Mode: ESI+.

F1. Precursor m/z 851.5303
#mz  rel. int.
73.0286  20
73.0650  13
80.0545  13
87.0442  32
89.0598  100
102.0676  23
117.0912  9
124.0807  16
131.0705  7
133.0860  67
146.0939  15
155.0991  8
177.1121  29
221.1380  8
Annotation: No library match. No confident formula. By mass alone: 131.0705 C6H11O3+, 117.0912 C6H13O2+, 89.0598 C4H9O2+, 87.0442 C4H7O2+, 73.0650 C4H9O+, 73.0286 C3H5O2+. Often a marker: 89.0598 (polyethylene glycol unit); isomers are possible.

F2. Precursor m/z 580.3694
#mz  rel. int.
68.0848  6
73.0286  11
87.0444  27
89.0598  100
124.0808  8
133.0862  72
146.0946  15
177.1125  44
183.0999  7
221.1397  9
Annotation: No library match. Tentative formulas, best first: C28H54NO11+ 0.75. If C28H54NO11+: peaks explained: 221.1397 C10H21O5+, 177.1125 C8H17O4+, 133.0862 C6H13O3+, 89.0598 C4H9O2+, 87.0444 C4H7O2+, 73.0286 C3H5O2+.

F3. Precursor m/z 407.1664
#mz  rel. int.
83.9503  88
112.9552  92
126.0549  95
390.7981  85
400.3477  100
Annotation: Ion formula probably C16H27N2O10+.

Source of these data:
Source: Homo sapiens
Mass spectrometer: Thermo Q Exactive Orbitrap
Study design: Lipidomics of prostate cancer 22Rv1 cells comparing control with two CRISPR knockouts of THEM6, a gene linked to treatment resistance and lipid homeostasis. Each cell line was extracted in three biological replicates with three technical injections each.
This injection: material: prostate cancer cells; genotype: wild type control; strain: 22Rv1; extract: butanol-methanol 1:1; condition: 22rv1_CTL
Title: THEM6-mediated lipid remodelling sustains stress resistance in cancer (Part 2)
